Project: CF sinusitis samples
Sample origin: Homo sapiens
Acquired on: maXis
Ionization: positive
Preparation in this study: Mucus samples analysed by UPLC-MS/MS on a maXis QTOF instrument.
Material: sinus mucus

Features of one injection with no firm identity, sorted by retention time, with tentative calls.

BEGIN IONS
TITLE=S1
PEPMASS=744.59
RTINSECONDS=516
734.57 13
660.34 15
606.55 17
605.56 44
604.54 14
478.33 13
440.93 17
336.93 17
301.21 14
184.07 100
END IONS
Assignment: Best ion formula, uncertain: C42H81NO7P+. What was isolated is the M+2 isotope of that ion.

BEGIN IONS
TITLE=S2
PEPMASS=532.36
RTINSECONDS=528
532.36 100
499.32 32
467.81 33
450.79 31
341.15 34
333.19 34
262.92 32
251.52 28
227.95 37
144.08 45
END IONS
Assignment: Best ion formula, uncertain: C30H50N3O3S+. Another ion of the same compound would help confirm this.

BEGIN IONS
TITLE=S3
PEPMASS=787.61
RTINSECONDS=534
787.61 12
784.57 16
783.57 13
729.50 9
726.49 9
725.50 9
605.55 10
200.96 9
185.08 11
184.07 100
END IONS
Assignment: Best ion formula, uncertain: C44H85NO8P+. What was isolated is the M+1 isotope of that ion.

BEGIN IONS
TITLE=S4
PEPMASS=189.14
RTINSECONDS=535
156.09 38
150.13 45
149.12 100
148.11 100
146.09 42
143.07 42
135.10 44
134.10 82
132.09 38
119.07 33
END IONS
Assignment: Best ion formula, uncertain: C12H17N2+. This spectrum alone may not be enough to confirm it.

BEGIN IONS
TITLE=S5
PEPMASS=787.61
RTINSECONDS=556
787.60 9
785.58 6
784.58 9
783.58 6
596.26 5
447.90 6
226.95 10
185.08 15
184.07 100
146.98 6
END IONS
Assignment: Best ion formula, uncertain: C44H85NO8P+. What was isolated is the M+1 isotope of that ion.

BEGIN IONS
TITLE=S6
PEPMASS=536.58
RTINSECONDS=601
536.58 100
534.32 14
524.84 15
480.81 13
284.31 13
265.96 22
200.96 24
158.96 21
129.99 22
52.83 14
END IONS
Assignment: Best ion formula, uncertain: C36H74NO+. This spectrum alone may not be enough to confirm it.

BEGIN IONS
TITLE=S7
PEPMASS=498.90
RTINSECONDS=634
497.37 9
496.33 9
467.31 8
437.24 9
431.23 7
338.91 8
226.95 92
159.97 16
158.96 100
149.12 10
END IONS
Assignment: Reads as inorganic or metal-containing ion. A better scan would help confirm this.

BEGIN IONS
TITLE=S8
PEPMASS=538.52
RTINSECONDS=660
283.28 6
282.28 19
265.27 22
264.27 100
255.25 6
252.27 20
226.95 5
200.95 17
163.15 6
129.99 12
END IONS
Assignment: Probably Cer 34:1;O2, C34H67NO3, as [M+H]+. A better scan would help confirm this.

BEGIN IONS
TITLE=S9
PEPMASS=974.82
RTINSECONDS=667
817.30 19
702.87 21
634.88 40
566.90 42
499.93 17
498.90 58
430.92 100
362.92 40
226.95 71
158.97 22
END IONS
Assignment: Best ion formula, uncertain: C63H108NO6+. A better scan would help confirm this.

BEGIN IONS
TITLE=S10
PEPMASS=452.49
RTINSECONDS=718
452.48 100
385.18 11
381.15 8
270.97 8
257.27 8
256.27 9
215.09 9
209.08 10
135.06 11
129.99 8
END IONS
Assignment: Best ion formula, uncertain: C30H62NO+. A better scan would help confirm this.

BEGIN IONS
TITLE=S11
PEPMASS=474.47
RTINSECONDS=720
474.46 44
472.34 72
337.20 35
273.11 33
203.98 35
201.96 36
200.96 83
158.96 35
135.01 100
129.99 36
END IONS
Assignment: Best ion formula, uncertain: C30H61NNaO+. Another ion of the same compound would help confirm this.

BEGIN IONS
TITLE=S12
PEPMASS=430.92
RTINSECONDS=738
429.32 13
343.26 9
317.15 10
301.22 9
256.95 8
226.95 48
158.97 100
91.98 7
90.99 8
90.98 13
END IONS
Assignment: Reads as inorganic or metal-containing ion. A better scan would help confirm this.

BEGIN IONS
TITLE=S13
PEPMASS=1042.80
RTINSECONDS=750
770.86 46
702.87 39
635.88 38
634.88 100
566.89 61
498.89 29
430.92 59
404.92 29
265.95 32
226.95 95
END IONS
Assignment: Best ion formula, uncertain: C64H109NNaO8+. Another ion of the same compound would help confirm this.

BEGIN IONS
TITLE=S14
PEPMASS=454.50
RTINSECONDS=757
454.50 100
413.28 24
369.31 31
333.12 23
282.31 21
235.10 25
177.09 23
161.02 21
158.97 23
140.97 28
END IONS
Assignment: Best ion formula, uncertain: C30H64NO+. A better scan would help confirm this.

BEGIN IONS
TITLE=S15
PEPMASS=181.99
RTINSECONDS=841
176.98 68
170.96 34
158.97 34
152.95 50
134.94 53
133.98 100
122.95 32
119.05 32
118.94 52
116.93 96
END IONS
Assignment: Best ion formula, uncertain: C4H9NOPS2+. Another ion of the same compound would help confirm this.
